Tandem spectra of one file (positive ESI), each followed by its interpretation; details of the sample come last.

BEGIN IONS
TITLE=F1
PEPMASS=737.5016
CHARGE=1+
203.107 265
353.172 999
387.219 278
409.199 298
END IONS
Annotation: [M+Na]+ of C36H74O13, probably PPG (12), CC(O)COC(C)COC(C)COC(C)COC(C)COC(C)COC(C)COC(C)COC(C)COC(C)COC(C)COC(C)CO. Class: Organooxygen compounds. Another ion of the same compound would help confirm this. Estimated probability 0.87. Retention time: 17.7 min.
Annotated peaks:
- 203.107: C13H15O2+

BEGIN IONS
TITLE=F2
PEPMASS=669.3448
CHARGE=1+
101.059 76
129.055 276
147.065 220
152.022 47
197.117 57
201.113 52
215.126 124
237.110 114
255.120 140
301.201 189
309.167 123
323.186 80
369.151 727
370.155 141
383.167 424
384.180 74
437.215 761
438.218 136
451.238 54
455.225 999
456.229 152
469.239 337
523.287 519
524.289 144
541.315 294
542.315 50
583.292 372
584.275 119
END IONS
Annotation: C32H54NaO13+; most likely C32H54O13 as [M+Na]+. No structure assigned. Estimated probability 0.87. Retention time: 17.7 min.
Annotated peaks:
- 101.059: C5H9O2+
- 129.055: C6H9O3+
- 147.065: C6H11O4+
- 197.117: C11H17O3+
- 201.113: C10H17O4+
- 215.126: C9H20NaO4+
- 237.110: C11H18NaO4+
- 255.120: C11H20NaO5+
- 301.201: C16H29O5+
- 309.167: C15H26NaO5+
- 323.186: C18H27O5+
- 369.151: C16H26NaO8+
- 383.167: C17H28NaO8+
- 437.215: C21H34NaO8+
- 455.225: C21H36NaO9+
- 469.239: C22H38NaO9+
- 523.287: C26H44NaO9+

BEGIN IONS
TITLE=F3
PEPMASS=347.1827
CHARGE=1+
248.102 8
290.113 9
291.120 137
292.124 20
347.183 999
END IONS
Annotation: Tentative composition C18H28NaO5+. Estimated probability 0.72. Retention time: 17.8 min.
Annotated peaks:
- 291.120: C14H20NaO5+ loss of C4H8
- 347.183: C18H28NaO5+ precursor

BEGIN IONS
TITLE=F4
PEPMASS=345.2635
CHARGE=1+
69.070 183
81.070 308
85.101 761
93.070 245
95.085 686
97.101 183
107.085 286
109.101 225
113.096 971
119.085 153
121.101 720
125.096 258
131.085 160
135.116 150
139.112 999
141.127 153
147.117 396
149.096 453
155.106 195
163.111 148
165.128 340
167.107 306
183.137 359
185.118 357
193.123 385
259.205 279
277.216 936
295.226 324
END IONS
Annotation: Tentatively the lipid FA 18:1;O3 methyl ester (C19H36O5, [M+H]+). Estimated probability 0.53. Retention time: 17.9 min.
Annotated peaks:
- 69.070: C5H9+
- 81.070: C6H9+
- 85.101: C6H13+
- 93.070: C7H9+
- 95.085: C7H11+
- 97.101: C7H13+
- 107.085: C8H11+
- 109.101: C8H13+
- 113.096: C7H13O+
- 119.085: C9H11+
- 121.101: C9H13+
- 125.096: C8H13O+
- 131.085: C10H11+
- 135.116: C10H15+
- 139.112: C9H15O+
- 141.127: C9H17O+
- 147.117: C11H15+
- 149.096: C10H13O+
- 155.106: C9H15O2+
- 163.111: C11H15O+
- 165.128: C11H17O+
- 167.107: C10H15O2+
- 183.137: C11H19O2+
- 185.118: C10H17O3+
- 259.205: C18H27O+ loss of CH10O4
- 277.216: C18H29O2+ loss of CH8O3
- 295.226: C18H31O3+ loss of CH6O2

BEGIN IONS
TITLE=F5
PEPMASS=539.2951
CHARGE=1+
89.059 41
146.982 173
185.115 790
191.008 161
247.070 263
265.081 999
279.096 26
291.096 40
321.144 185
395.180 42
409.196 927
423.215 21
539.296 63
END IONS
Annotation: Tentative composition C23H49NaO10P+. Estimated probability 0.58. Retention time: 17.9 min.
Annotated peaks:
- 89.059: C4H9O2+
- 146.982: C2H5NaO4P+
- 185.115: C8H18NaO3+
- 191.008: C4H9NaO5P+
- 247.070: C8H17NaO5P+
- 265.081: C8H19NaO6P+
- 321.144: C12H27NaO6P+
- 395.180: C15H33NaO8P+
- 409.196: C16H35NaO8P+
- 539.296: C23H49NaO10P+ precursor

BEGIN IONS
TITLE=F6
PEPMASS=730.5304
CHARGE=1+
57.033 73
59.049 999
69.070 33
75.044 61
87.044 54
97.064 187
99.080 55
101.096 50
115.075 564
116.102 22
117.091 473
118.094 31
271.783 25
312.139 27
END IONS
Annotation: C36H76NO13+; most likely C36H72O13 as [M+NH4]+. No structure assigned. Class: Organooxygen compounds. Estimated probability 0.89. Retention time: 18.0 min.
Ranked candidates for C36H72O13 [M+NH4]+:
- CC(O)COC(C)COC(C)COC(C)COC(C)COC(C)COC(C)COC(C)COC(C)COC(C)COC(C)COCC1CO1 (in silico), p=0.14
- other, p=0.86
Annotated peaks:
- 57.033: C3H5O+
- 59.049: C3H7O+
- 75.044: C3H7O2+
- 87.044: C4H7O2+
- 97.064: C6H9O+
- 99.080: C6H11O+
- 101.096: C6H13O+
- 115.075: C6H11O2+
- 117.091: C6H13O2+

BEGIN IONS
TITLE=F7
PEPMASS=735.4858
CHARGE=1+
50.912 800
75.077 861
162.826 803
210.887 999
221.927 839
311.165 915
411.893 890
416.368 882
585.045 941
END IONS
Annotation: Tentative composition C36H72NaO13+. Another ion of the same compound would help confirm this. Retention time: 18.0 min.

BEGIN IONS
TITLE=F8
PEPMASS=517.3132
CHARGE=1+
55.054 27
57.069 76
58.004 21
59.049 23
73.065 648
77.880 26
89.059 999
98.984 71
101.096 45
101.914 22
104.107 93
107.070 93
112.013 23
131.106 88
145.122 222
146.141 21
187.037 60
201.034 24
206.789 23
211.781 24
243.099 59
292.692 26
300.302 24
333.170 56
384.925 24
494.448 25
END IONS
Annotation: Tentative composition C23H50O10P+. Estimated probability 0.61. Retention time: 18.1 min.
Annotated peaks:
- 57.069: C4H9+
- 73.065: C4H9O+
- 89.059: C4H9O2+
- 98.984: H4O4P+
- 101.096: C6H13O+
- 107.070: C4H11O3+
- 131.106: C7H15O2+
- 145.122: C8H17O2+
- 187.037: C4H12O6P+
- 243.099: C8H20O6P+

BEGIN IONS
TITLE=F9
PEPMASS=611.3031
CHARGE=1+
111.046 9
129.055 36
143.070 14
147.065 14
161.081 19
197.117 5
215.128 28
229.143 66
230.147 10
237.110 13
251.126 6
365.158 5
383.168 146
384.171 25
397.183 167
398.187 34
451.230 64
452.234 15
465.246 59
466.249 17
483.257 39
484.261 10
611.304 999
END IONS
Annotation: C29H48NaO12+; most likely C29H48O12 as [M+Na]+. No structure assigned. Estimated probability 0.88. Retention time: 18.3 min.
Annotated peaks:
- 129.055: C6H9O3+
- 143.070: C7H11O3+
- 147.065: C6H11O4+
- 161.081: C7H13O4+
- 215.128: C11H19O4+
- 229.143: C12H21O4+
- 237.110: C11H18NaO4+
- 383.168: C17H28NaO8+
- 397.183: C18H30NaO8+
- 451.230: C22H36NaO8+
- 465.246: C23H38NaO8+
- 483.257: C23H40NaO9+
- 611.304: C29H48NaO12+ precursor

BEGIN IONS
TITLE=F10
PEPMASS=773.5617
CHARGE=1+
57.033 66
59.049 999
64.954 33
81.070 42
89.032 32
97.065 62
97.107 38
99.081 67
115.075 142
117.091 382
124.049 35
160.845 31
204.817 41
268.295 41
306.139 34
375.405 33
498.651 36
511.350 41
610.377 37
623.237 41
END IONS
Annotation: [M+H]+ of C39H80O14, probably CC(O)COC(C)COC(C)COC(C)COC(C)COC(C)COC(C)COC(C)COC(C)COC(C)COC(C)COC(C)COC(C)CO. Class: Organooxygen compounds. Estimated probability 0.74. Retention time: 18.4 min.
Ranked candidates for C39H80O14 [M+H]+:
- CC(O)COC(C)COC(C)COC(C)COC(C)COC(C)COC(C)COC(C)COC(C)COC(C)COC(C)COC(C)COC(C)CO, p=0.74
- other, p=0.26
Annotated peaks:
- 57.033: C3H5O+
- 59.049: C3H7O+
- 81.070: C6H9+
- 97.065: C6H9O+
- 99.081: C6H11O+
- 115.075: C6H11O2+
- 117.091: C6H13O2+

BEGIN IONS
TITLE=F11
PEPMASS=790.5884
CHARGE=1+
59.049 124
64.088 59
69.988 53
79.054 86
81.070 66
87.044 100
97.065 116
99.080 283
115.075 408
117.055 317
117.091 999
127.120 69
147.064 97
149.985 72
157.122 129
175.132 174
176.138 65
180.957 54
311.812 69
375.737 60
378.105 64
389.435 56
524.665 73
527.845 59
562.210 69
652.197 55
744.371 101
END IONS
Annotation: [M+NH4]+ of C39H80O14, probably CC(O)COC(C)COC(C)COC(C)COC(C)COC(C)COC(C)COC(C)COC(C)COC(C)COC(C)COC(C)COC(C)CO. Class: Organooxygen compounds. Estimated probability 0.70. Retention time: 18.5 min.
Ranked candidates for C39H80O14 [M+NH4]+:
- CC(O)COC(C)COC(C)COC(C)COC(C)COC(C)COC(C)COC(C)COC(C)COC(C)COC(C)COC(C)COC(C)CO, p=0.70
- other, p=0.30
Annotated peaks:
- 59.049: C3H7O+
- 79.054: C6H7+
- 81.070: C6H9+
- 87.044: C4H7O2+
- 97.065: C6H9O+
- 99.080: C6H11O+
- 115.075: C6H11O2+
- 117.055: C5H9O3+
- 117.091: C6H13O2+
- 157.122: C9H17O2+
- 175.132: C9H19O3+

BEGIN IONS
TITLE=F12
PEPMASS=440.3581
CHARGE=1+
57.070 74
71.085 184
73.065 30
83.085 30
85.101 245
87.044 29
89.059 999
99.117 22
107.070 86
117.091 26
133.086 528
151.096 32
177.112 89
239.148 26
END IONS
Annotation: [M+NH4]+ of C22H46O7; a weak lead is CCCCCCCCCCOCCOCCOCCOCCOCCOCCO or something close to it. Class: Organooxygen compounds. Estimated probability 0.53. Retention time: 18.5 min.
Ranked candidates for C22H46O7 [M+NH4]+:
- CCCCCCCCCCOCCOCCOCCOCCOCCOCCO, p=0.37
- CC(C)CCCCCCCOCCOCCOCCOCCOCCOCCO, p=0.06
- other, p=0.57
Annotated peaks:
- 57.070: C4H9+
- 71.085: C5H11+
- 85.101: C6H13+
- 89.059: C4H9O2+
- 107.070: C4H11O3+
- 133.086: C6H13O3+
- 177.112: C8H17O4+

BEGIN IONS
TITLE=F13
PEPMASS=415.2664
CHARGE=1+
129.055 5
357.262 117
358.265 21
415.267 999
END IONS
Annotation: Likely 2-[2-[2-[2-(2-decoxyethoxy)ethoxy]ethoxy]ethoxy]acetic acid, CCCCCCCCCCOCCOCCOCCOCCOCC(=O)O or a close isomer (C20H40O7, [M+Na]+). Class: Carboxylic acids and derivatives. Estimated probability 0.79. Retention time: 18.6 min.
Ranked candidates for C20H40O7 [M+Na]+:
- 2-[2-[2-[2-(2-decoxyethoxy)ethoxy]ethoxy]ethoxy]acetic acid, CCCCCCCCCCOCCOCCOCCOCCOCC(=O)O, p=0.79
- other, p=0.21
Annotated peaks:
- 129.055: C6H9O3+
- 357.262: C18H38NaO5+ loss of C2H2O2
- 415.267: C20H40NaO7+ precursor

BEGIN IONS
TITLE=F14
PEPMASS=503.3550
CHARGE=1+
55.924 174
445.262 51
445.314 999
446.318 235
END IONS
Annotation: [M+Na]+ of C25H52O8; a weak lead is CCCCCCCCCCCOCCOCCOCCOCCOCCOCCOCCO or something close to it. Another ion of the same compound would help confirm this. Estimated probability 0.51. Retention time: 18.6 min.
Annotated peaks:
- 445.314: C22H46NaO7+ loss of C3H6O

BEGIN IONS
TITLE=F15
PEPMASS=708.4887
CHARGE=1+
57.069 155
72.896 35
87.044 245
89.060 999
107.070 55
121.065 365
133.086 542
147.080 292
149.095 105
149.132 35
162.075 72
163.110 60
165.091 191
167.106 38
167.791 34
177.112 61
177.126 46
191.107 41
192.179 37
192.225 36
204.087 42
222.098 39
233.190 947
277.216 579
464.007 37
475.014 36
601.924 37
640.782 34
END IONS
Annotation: [M+NH4]+ of C36H66O12, probably Octoxynol-11, CC(C)(C)CC(C)(C)c1ccc(OCCOCCOCCOCCOCCOCCOCCOCCOCCOCCOCCO)cc1. Class: Benzene and substituted derivatives. Estimated probability 0.73. Retention time: 18.7 min.
Ranked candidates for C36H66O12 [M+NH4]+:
- Octoxynol-11, CC(C)(C)CC(C)(C)c1ccc(OCCOCCOCCOCCOCCOCCOCCOCCOCCOCCOCCO)cc1, p=0.73
- CCCCCCCCc1ccc(OCCOCCOCCOCCOCCOCCOCCOCCOCCOCCOCCO)cc1, p=0.03
- other, p=0.24
Annotated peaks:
- 57.069: C4H9+ (*C(C)(C)C)
- 87.044: C4H7O2+
- 89.060: C4H9O2+ (*CCOCCO)
- 107.070: C4H11O3+ (*OCCOCCO)
- 121.065: C8H9O+
- 133.086: C6H13O3+ (*CCOCCOCCO)
- 147.080: C10H11O+
- 149.095: C10H13O+
- 165.091: C10H13O2+
- 177.112: C8H17O4+ (*CCOCCOCCOCCO)
- 191.107: C12H15O2+
- 204.087: C8H14NO5+
- 233.190: C16H25O+ (*CCOc1ccc(C(C)(C)CC(C)(C)C)cc1)
- 277.216: C18H29O2+ (*CCOCCOc1ccc(C(C)(C)CC(C)(C)C)cc1)

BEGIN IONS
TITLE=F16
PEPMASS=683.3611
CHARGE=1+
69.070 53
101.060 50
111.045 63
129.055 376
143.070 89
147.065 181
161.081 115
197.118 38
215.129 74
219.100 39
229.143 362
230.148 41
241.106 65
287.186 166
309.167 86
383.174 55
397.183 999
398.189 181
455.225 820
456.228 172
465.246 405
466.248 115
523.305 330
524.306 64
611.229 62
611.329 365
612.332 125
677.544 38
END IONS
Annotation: Small ions: 147.065 C6H11O4+, 143.070 C7H11O3+, 129.055 C6H9O3+, 69.070 C5H9+. Retention time: 18.7 min.

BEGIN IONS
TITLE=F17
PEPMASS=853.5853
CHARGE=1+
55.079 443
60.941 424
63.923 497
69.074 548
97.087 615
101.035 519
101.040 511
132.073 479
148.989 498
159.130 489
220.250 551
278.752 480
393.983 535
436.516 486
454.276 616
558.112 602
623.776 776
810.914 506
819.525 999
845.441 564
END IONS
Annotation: Tentative composition C42H86NaO15+. Another ion of the same compound would help confirm this. Retention time: 18.9 min.

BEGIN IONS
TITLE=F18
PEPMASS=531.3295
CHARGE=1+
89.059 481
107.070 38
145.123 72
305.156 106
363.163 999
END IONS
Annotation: C24H52O10P+; most likely C24H51O10P as [M+H]+. No structure assigned. Some main peaks are unassigned, so the spectrum may be mixed. Retention time: 18.9 min.

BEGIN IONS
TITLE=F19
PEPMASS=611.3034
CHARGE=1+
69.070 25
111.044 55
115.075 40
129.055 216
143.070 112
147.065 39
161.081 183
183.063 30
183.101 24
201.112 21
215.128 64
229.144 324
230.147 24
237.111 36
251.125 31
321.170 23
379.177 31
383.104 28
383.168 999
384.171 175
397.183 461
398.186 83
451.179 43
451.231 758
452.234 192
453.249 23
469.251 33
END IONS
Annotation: C29H48NaO12+; most likely C29H48O12 as [M+Na]+. No structure assigned. Estimated probability 0.88. Retention time: 19.0 min.
Annotated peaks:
- 111.044: C6H7O2+
- 115.075: C6H11O2+
- 129.055: C6H9O3+
- 143.070: C7H11O3+
- 161.081: C7H13O4+
- 215.128: C11H19O4+
- 229.144: C12H21O4+
- 383.168: C17H28NaO8+
- 397.183: C18H30NaO8+
- 451.179: C17H32NaO12+
- 451.231: C22H36NaO8+

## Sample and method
MS platform: Q Exactive
Study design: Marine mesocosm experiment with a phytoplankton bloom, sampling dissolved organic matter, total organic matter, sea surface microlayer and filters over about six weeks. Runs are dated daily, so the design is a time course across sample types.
Run type: blank
Title: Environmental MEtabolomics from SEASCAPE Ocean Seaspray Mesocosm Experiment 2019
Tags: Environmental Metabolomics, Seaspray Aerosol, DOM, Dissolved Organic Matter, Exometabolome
